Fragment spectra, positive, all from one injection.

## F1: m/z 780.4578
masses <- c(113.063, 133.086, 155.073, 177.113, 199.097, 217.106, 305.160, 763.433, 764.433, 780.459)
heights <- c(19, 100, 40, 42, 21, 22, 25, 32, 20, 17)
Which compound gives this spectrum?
Neutral losses: NH3 to 763.433. It comes off at 4.4 min.

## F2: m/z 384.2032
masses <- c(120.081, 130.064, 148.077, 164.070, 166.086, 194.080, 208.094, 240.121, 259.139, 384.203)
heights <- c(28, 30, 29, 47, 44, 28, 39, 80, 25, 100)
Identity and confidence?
Formula candidates: C19H30NO7+ (96% of fragment height). It comes off at 4.4 min.

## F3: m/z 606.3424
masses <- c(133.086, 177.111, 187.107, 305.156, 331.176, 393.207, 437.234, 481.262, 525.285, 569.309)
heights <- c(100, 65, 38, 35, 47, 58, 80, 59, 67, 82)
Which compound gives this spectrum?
No confident match or formula. It comes off at 5.5 min.

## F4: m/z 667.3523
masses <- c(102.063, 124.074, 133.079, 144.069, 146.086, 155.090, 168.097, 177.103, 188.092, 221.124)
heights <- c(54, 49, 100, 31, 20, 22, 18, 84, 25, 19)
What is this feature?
No annotation. It comes off at 5.9 min.

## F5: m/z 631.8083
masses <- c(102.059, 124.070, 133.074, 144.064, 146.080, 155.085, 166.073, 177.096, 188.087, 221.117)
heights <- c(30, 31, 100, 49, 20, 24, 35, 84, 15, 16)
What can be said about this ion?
Small ions: 146.080 C6H12NO3+. It comes off at 6.2 min.

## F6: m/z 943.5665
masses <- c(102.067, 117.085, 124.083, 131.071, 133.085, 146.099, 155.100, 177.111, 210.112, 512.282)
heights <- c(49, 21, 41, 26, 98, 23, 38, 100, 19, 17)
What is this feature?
[M+H]+ of C42H86O22; best candidate, uncertain: OCCOCCOCCOCCOCCOCCOCCOCCOCCOCCOCCOCCOCCOCCOCCOCCOCCOCCOCCOCCOCCO. (p = 0.67). It comes off at 7.0 min.
Possible structures for C42H86O22 [M+H]+ (probability): OCCOCCOCCOCCOCCOCCOCCOCCOCCOCCOCCOCCOCCOCCOCCOCCOCCOCCOCCOCCOCCO (0.67) | none of these (0.33)

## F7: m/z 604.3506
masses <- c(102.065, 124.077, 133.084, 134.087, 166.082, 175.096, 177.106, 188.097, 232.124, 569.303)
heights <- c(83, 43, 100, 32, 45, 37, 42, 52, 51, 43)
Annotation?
Small ions: 124.077 C7H10NO+. It comes off at 7.2 min.

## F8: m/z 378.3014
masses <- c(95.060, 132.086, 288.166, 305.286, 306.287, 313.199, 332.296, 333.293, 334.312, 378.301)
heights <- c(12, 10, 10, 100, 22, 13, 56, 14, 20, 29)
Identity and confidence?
Tentative composition C23H40NO3+. (p = 0.66). It comes off at 7.6 min.

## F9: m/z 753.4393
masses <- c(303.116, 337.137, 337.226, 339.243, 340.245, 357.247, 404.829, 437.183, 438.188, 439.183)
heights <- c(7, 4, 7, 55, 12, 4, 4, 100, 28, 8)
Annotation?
No confident match or formula. It comes off at 8.6 min.

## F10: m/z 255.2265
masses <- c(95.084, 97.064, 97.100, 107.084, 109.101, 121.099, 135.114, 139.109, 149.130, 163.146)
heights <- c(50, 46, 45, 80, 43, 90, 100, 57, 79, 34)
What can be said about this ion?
No annotation. It comes off at 9.1 min.

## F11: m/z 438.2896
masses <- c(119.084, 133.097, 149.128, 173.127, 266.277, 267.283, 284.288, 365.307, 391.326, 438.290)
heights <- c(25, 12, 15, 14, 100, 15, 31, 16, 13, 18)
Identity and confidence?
No confident match or formula. It comes off at 9.4 min.

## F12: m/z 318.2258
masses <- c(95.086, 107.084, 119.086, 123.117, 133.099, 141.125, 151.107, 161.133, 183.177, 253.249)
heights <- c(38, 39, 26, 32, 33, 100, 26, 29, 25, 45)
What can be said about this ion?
Tentative composition C16H32NO5+. The call may need more than this one scan. Much of the strong signal is not assigned to this ion. It comes off at 10.9 min.

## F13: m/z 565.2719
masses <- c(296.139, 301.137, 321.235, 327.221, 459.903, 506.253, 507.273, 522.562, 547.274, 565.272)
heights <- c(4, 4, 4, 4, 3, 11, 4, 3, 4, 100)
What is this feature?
No annotation. It comes off at 11.2 min.

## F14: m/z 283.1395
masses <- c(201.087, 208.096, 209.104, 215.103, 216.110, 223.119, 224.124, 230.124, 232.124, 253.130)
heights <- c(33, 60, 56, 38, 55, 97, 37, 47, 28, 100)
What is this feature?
Formula candidates: C12H19N4O4+ (73% of fragment height). Neutral losses: CH2O to 253.130, C2H4O2 to 223.119. It comes off at 11.2 min.

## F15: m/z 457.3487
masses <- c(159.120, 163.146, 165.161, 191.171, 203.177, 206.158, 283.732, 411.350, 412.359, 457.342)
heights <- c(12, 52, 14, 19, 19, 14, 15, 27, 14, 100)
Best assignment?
No confident match or formula. It comes off at 11.8 min.

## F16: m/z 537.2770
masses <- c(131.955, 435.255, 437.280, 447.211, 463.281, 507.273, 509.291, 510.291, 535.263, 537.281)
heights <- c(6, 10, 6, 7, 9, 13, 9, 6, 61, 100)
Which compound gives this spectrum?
Neutral losses: C2H2O3 to 463.281. It comes off at 12.8 min.

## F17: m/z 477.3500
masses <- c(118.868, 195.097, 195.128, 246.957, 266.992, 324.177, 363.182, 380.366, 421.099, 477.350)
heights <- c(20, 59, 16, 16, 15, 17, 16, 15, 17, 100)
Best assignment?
Not annotated. It comes off at 12.9 min.

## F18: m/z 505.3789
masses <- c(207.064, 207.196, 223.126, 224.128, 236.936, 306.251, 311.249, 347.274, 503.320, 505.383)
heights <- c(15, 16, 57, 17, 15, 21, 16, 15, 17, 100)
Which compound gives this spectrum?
No annotation. It comes off at 13.4 min.

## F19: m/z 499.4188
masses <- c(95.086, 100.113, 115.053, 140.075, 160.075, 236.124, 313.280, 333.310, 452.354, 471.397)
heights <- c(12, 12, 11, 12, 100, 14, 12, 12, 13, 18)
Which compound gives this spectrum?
Small ions: 100.113 C6H14N+, 95.086 C7H11+. It comes off at 13.8 min.

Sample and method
Organism or sample type: Homo sapiens
Mass spectrometer: maXis
Study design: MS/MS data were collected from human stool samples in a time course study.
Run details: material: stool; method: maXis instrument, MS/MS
Study: Human Stool Study from Human Stool
Tags: Human, Time Course, Stool
